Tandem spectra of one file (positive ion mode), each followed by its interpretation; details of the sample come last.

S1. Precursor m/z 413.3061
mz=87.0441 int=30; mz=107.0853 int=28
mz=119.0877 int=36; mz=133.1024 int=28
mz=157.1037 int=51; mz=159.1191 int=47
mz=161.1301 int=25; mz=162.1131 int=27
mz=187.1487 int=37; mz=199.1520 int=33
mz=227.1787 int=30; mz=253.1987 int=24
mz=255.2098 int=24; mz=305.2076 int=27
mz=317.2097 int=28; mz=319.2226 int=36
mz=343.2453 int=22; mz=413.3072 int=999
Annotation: Ion formula probably C27H41O3+. Observed at 4.8 min.

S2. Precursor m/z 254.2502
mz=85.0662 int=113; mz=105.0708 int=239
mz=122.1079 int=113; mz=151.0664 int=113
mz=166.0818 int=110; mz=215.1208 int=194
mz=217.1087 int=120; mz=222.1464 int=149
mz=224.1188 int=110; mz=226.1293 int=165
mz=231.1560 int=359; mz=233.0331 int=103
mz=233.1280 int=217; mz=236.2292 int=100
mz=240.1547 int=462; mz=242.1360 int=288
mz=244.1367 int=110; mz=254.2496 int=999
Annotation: Ion formula probably C16H32NO+. This scan alone may not settle the call. Some main peaks are unassigned, so the spectrum may be mixed. Observed at 4.8 min.

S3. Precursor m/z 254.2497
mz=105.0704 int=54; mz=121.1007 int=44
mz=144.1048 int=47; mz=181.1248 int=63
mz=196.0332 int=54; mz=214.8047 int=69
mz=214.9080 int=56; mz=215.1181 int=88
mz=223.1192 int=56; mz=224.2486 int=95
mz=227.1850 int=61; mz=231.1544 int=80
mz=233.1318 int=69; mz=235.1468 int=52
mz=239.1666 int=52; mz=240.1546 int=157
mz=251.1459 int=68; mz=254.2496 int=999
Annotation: Ion formula probably C16H32NO+. This scan alone may not settle the call. Observed at 4.8 min.

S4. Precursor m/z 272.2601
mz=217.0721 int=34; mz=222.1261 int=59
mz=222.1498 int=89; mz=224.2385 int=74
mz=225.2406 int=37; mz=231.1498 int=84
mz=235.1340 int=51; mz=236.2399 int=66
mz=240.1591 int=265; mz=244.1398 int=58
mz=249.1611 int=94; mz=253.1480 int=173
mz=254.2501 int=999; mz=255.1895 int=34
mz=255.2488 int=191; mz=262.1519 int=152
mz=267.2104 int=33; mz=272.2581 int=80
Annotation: C16H34NO2+; most likely C16H33NO2 as [M+H]+. No structure assigned. Confidence 0.78. Observed at 4.8 min.
Peak assignments: 224.2385 = C15H30N+ (loss of CH4O2); 236.2399 = C16H30N+ (loss of 2 H2O); 254.2501 = C16H32NO+ (loss of H2O); 272.2581 = precursor

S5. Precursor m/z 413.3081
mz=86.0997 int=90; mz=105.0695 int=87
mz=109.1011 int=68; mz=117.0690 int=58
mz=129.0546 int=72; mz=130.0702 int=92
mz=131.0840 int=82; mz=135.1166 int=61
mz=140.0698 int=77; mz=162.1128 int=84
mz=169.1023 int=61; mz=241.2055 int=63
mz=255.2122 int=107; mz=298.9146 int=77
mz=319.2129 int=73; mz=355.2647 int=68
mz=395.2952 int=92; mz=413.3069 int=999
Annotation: Ion formula probably C27H41O3+. Observed at 4.9 min.

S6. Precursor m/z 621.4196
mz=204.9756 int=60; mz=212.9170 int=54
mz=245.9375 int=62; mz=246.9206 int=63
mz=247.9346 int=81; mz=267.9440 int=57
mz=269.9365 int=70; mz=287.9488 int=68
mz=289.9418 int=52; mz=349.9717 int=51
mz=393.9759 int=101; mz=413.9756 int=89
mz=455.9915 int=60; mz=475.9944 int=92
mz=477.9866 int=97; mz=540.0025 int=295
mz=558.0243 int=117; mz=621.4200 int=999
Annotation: The ion is C30H62NaO11+. This ion alone may not settle the call. Observed at 4.9 min.

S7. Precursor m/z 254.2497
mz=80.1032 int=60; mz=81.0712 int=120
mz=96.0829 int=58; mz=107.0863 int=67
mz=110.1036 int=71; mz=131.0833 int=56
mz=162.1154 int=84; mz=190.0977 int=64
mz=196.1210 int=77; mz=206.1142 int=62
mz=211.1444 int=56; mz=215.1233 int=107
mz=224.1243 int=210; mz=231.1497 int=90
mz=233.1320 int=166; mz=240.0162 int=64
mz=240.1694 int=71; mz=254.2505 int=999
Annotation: Ion formula probably C16H32NO+. This scan alone may not settle the call. Observed at 4.9 min.

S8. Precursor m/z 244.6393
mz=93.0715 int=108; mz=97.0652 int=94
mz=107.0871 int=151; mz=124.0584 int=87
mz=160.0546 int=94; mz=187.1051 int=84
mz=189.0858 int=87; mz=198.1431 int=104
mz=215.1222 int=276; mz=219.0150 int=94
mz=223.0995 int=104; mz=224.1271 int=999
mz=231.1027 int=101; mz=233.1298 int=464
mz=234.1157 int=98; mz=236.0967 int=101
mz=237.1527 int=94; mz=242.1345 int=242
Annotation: Unknown. Observed at 4.9 min.

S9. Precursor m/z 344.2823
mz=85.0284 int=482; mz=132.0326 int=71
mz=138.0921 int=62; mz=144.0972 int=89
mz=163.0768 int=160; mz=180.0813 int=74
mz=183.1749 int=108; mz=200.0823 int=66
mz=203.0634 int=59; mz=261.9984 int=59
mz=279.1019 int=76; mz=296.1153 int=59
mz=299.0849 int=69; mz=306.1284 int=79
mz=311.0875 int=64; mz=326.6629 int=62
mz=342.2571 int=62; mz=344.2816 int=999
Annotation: The ion is C19H38NO4+. This scan alone may not settle the call. Observed at 4.9 min.

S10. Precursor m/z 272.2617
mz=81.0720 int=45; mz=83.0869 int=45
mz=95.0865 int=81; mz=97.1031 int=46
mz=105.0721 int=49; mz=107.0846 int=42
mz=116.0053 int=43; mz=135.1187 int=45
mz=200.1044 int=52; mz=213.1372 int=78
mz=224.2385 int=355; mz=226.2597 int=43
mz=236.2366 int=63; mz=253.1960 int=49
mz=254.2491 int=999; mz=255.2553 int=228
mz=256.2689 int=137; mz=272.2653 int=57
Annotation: Ion formula probably C16H34NO2+. This scan alone may not settle the call. Confidence 0.82. Observed at 4.9 min.
Peak assignments: 83.0869 = C6H11+; 95.0865 = C7H11+; 97.1031 = C7H13+; 107.0846 = C8H11+; 135.1187 = C10H15+; 224.2385 = C15H30N+ (loss of CH4O2); 236.2366 = C16H30N+ (loss of 2 H2O); 254.2491 = C16H32NO+ (loss of H2O)

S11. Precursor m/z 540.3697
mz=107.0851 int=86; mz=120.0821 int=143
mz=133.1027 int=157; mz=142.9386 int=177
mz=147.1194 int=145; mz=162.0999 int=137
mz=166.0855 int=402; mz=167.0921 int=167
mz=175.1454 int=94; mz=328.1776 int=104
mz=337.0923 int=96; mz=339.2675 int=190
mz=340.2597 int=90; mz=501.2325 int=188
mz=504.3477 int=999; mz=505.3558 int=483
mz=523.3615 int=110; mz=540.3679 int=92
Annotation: [M+H]+ of C33H49NO5; a weak lead is Phenylalanine conjugated chenodeoxycholic acid, CC(CCC(=O)NC(Cc1ccccc1)C(=O)O)C1CCC2C3C(O)CC4CC(O)CCC4(C)C3CCC12C or something close to it. Class: Steroids and steroid derivatives. Confidence 0.58. Observed at 5.0 min.
Structure candidates for C33H49NO5 [M+H]+, most likely first: Phenylalanine conjugated chenodeoxycholic acid, CC(CCC(=O)NC(Cc1ccccc1)C(=O)O)C1CCC2C3C(O)CC4CC(O)CCC4(C)C3CCC12C 0.23; Phe-DCA, CC(CCC(=O)NC(Cc1ccccc1)C(=O)O)C1CCC2C3CCC4CC(O)CCC4(C)C3CC(O)C12C 0.06; CC(CCC(=O)NC(CC(=O)O)c1ccccc1)C1CCC2C3C(O)CC4CC(O)CCC4(C)C3CCC12C 0.05; not listed 0.66
Peak assignments: 107.0851 = C8H11+; 120.0821 = C8H10N+; 133.1027 = C10H13+; 166.0855 = C9H12NO2+; 167.0921 = C6H15O5+; 339.2675 = C24H35O+; 504.3477 = C33H46NO3+ (loss of 2 H2O); 540.3679 = precursor

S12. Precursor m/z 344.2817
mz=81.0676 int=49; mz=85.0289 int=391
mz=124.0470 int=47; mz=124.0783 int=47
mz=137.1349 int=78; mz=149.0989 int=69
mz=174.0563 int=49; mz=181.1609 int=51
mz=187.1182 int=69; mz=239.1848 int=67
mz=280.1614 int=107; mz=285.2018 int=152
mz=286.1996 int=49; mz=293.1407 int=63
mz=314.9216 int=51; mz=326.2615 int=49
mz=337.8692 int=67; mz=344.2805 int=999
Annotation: Ion formula probably C19H38NO4+. Observed at 5.0 min.

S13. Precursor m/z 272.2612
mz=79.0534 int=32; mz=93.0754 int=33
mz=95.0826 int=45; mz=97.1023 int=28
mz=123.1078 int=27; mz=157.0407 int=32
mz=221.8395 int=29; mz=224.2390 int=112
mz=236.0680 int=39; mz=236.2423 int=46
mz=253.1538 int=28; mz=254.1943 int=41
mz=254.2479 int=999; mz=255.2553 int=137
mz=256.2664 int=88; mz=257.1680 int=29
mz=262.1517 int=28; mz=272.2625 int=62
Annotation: Ion formula probably C16H34NO2+. This scan alone may not settle the call. Confidence 0.90. Observed at 5.0 min.
Peak assignments: 224.2390 = C15H30N+ (loss of CH4O2); 254.2479 = C16H32NO+ (loss of H2O); 272.2625 = precursor

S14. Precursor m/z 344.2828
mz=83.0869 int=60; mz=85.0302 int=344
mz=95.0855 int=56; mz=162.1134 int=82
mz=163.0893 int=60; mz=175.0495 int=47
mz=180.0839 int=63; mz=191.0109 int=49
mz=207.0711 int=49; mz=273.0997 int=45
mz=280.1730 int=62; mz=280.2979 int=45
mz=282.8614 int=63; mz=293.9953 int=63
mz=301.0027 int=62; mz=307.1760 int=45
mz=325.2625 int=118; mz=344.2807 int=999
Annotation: Ion formula probably C19H38NO4+. Observed at 5.0 min.

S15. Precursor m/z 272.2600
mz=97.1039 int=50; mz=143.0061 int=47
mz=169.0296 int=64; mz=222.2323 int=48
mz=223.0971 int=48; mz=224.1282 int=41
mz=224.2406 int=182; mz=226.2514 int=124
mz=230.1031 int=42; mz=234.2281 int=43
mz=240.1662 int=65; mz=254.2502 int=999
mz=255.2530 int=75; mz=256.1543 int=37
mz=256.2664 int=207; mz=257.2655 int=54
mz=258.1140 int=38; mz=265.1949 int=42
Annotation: C16H34NO2+; most likely C16H33NO2 as [M+H]+. No structure assigned. Confidence 0.83. Observed at 5.0 min.
Peak assignments: 254.2502 = C16H32NO+ (loss of H2O)

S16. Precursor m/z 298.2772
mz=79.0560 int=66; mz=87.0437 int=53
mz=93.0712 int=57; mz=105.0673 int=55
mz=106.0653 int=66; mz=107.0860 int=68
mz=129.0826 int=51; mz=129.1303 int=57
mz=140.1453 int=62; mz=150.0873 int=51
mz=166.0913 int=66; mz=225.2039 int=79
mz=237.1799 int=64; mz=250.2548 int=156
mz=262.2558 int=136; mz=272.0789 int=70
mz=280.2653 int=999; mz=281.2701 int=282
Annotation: Ion formula probably C18H36NO2+. Confidence 0.53. Observed at 5.0 min.
Peak assignments: 79.0560 = C6H7+; 87.0437 = C4H7O2+; 93.0712 = C7H9+; 106.0653 = C7H8N+; 107.0860 = C8H11+; 140.1453 = C9H18N+; 250.2548 = C17H32N+ (loss of CH4O2); 262.2558 = C18H32N+ (loss of 2 H2O); 280.2653 = C18H34NO+ (loss of H2O)

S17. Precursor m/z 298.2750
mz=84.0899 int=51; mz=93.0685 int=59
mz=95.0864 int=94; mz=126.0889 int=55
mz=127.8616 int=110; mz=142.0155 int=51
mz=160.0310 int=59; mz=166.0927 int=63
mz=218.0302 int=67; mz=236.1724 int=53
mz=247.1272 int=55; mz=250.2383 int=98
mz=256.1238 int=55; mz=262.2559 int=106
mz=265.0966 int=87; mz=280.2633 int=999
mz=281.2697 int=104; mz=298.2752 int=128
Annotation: C18H36NO2+; most likely C18H35NO2 as [M+H]+. No structure assigned. Confidence 0.79. Observed at 5.0 min.
Peak assignments: 95.0864 = C7H11+; 262.2559 = C18H32N+ (loss of 2 H2O); 280.2633 = C18H34NO+ (loss of H2O); 298.2752 = precursor

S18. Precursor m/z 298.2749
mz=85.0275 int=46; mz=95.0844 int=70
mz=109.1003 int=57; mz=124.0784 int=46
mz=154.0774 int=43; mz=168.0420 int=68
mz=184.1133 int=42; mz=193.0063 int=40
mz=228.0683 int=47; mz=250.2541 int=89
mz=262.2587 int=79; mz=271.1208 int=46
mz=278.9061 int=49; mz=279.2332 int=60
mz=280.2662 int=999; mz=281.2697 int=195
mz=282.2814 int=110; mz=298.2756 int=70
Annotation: C18H36NO2+; most likely C18H35NO2 as [M+H]+. No structure assigned. Confidence 0.76. Observed at 5.1 min.
Peak assignments: 85.0275 = C4H5O2+; 109.1003 = C8H13+; 250.2541 = C17H32N+ (loss of CH4O2); 280.2662 = C18H34NO+ (loss of H2O); 298.2756 = precursor

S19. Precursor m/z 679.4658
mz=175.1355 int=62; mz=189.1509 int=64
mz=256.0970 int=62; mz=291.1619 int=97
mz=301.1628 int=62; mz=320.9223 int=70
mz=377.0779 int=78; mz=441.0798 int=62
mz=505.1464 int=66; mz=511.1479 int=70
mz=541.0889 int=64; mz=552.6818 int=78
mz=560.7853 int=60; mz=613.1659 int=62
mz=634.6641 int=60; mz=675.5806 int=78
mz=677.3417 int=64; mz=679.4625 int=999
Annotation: Ion formula probably C33H68NaO12+. This ion alone may not settle the call. Observed at 5.1 min.

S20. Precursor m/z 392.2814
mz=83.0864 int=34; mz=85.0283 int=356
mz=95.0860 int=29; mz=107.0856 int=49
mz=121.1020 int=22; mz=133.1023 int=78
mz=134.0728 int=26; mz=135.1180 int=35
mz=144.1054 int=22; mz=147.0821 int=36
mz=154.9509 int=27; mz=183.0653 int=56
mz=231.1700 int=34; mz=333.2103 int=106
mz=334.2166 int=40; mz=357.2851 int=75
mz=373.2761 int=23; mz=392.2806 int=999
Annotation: Ion formula probably C23H38NO4+. Class: Fatty Acyls. Confidence 0.55. Observed at 5.2 min.
Peak assignments: 83.0864 = C6H11+; 85.0283 = C4H5O2+; 95.0860 = C7H11+; 107.0856 = C8H11+; 121.1020 = C9H13+; 133.1023 = C10H13+; 135.1180 = C10H15+; 147.0821 = C10H11O+; 183.0653 = C9H11O4+; 333.2103 = C20H29O4+ (loss of C3H9N); 392.2806 = precursor

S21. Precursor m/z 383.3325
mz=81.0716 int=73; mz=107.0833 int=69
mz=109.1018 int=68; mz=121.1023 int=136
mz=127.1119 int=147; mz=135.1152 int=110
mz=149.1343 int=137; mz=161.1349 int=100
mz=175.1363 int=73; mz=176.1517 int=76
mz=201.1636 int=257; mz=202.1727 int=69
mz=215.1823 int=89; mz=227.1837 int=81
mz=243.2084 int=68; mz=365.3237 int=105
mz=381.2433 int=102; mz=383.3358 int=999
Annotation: Ion formula probably C27H43O+. Observed at 5.3 min.

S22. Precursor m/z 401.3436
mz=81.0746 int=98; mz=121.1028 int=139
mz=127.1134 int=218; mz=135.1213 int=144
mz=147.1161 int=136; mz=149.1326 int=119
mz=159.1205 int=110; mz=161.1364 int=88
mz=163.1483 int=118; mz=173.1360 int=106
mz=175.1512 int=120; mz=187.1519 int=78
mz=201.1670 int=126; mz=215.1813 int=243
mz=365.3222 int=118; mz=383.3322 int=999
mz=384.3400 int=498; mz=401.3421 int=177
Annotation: [M+H]+ of C27H44O2; a weak lead is 24-oxocholesterol (LMST01010133), CC(C)C(=O)CCC(C)C1CCC2C3CC=C4CC(O)CCC4(C)C3CCC12C or something close to it. Class: Steroids and steroid derivatives. Confidence 0.56. Observed at 5.3 min.
Structure candidates for C27H44O2 [M+H]+, most likely first: 24-oxocholesterol (LMST01010133), CC(C)C(=O)CCC(C)C1CCC2C3CC=C4CC(O)CCC4(C)C3CCC12C 0.26; not listed 0.74
Peak assignments: 121.1028 = C9H13+; 127.1134 = C8H15O+; 147.1161 = C11H15+; 149.1326 = C11H17+; 163.1483 = C12H19+; 215.1813 = C16H23+; 365.3222 = C27H41+ (loss of 2 H2O); 383.3322 = C27H43O+ (loss of H2O); 401.3421 = precursor

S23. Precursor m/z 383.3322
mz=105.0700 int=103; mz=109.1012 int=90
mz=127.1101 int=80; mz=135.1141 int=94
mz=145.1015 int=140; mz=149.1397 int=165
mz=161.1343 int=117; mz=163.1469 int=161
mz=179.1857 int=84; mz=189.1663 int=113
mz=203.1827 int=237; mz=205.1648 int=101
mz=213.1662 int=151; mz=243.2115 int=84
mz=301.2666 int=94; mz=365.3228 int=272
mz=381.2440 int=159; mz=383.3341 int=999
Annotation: Ion formula probably C27H43O+. Observed at 5.3 min.

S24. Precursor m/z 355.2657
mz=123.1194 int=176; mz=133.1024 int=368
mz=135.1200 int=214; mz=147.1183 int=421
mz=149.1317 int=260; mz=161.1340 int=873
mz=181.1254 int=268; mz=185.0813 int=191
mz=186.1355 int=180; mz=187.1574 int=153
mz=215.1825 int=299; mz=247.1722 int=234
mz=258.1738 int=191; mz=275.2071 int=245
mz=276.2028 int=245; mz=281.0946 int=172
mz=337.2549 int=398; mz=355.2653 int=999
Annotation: Ion formula probably C24H35O2+. Observed at 5.3 min.

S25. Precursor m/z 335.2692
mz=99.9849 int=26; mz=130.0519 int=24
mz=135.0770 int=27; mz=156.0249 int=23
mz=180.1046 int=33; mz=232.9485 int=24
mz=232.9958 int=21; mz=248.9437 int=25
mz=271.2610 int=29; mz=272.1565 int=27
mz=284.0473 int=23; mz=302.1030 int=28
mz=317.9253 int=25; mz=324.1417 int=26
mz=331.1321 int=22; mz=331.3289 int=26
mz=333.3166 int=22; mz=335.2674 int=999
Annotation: The ion is C18H36N2NaO2+. This ion alone may not settle the call. Observed at 5.3 min.

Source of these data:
Organism or sample type: Homo sapiens
Instrument: impact
Study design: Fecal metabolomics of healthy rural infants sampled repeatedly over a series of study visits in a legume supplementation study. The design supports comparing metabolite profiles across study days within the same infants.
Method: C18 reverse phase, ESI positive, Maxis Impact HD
Clinical group: healthy
Time: day 18
Extract: ethanol-water (9:1)
Material: feces
Study: Malawi Legume Study
Accession: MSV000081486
